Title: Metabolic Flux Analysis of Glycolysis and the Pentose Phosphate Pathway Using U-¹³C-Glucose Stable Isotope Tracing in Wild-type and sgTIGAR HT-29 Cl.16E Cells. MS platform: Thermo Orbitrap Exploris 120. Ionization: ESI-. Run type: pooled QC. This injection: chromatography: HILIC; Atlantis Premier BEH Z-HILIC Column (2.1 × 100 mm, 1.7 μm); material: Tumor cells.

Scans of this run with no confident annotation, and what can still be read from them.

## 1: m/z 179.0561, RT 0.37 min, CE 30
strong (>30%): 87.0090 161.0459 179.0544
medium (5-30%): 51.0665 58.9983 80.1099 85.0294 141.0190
[M-H]- of C6H12O6; a weak lead is myo-Inositol, OC1C(O)C(O)C(O)C(O)C1O or something close to it.
Fragment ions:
- 179.0544 C6H11O6- (precursor)
- 161.0459 C6H9O5-
- 87.0090 C3H3O3-
- 85.0294 C4H5O2-
Candidates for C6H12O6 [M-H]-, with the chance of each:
- myo-Inositol, OC1C(O)C(O)C(O)C(O)C1O (0.52)
- something else (0.48)

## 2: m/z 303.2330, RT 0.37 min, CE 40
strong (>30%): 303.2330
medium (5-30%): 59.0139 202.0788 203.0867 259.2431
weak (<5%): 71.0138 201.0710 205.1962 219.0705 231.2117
Ion C20H31O2-, likely [M-H]- of C20H32O2; structure open.
Fragment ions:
- 303.2330 C20H31O2- (precursor)
- 259.2431 C19H31-
- 231.2117 C17H27-
- 205.1962 C15H25-
- 71.0138 C3H3O2-
- 59.0139 C2H3O2-

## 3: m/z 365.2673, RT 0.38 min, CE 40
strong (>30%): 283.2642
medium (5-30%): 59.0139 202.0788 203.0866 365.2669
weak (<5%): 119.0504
Small ions: 59.0139 C2H3O2-. Ranked ion formulas (unconfirmed): C20H36F3O2- (67% of fragment height). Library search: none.

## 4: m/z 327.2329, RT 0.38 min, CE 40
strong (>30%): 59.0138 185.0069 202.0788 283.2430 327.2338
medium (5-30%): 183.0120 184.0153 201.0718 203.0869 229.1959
A weak lead: FA 22:6, C22H32O2, [M-H]-.
Fragment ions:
- 327.2338 C22H31O2- (precursor)
- 283.2430 C21H31-
- 229.1959 C17H25-
- 59.0138 C2H3O2-

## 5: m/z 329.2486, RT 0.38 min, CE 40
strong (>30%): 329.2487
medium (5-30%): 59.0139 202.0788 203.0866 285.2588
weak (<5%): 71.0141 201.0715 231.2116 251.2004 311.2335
Ion formula C22H33O2-; adduct and structure open.

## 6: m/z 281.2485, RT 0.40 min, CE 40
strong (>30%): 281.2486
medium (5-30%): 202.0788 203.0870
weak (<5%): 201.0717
Ion formula C18H33O2-; adduct and structure open.

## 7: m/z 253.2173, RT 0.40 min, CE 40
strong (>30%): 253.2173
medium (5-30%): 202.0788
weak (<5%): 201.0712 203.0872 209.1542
Ion C16H29O2-, likely [M-H]- of C16H30O2; structure open.

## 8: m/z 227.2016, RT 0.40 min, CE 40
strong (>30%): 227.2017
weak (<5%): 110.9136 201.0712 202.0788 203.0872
Ion formula C14H27O2-; adduct and structure open.

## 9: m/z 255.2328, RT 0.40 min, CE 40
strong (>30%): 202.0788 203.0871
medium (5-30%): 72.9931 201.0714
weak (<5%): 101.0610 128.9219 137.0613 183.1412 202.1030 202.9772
Ion C16H31O2-, likely [M-H]- of C16H32O2; structure open. Some main peaks are unassigned, so the spectrum may be mixed.

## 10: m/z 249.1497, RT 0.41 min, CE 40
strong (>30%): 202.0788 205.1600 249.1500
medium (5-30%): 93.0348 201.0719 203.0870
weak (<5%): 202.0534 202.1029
Ion C15H21O3-, likely [M-H]- of C15H22O3; structure open.

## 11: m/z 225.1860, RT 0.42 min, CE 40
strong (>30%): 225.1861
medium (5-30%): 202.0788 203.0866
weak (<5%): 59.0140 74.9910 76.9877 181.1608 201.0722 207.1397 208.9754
Ion formula C14H25O2-; adduct and structure open.

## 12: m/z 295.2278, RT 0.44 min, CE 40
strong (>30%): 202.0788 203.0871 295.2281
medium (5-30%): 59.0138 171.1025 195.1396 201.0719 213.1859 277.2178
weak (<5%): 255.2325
Ion formula C18H31O3-; adduct and structure open.

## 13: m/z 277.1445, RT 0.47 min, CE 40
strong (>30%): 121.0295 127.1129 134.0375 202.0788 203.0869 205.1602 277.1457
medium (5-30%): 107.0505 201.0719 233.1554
Ion formula C16H21O4-; adduct and structure open.
Fragment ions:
- 277.1457 C16H21O4- (precursor)
- 233.1554 C15H21O2-
- 205.1602 C14H21O-
- 134.0375 C8H6O2-•
- 127.1129 C8H15O-
- 121.0295 C7H5O2-
- 107.0505 C7H7O-

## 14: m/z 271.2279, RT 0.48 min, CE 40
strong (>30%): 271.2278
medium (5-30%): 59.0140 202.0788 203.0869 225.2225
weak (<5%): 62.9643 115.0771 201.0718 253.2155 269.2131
Ion formula probably C16H31O3-.

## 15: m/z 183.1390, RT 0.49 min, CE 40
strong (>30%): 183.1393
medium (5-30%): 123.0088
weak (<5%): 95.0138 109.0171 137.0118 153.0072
Ion C11H19O2-, likely [M-H]- of C11H20O2; structure open.
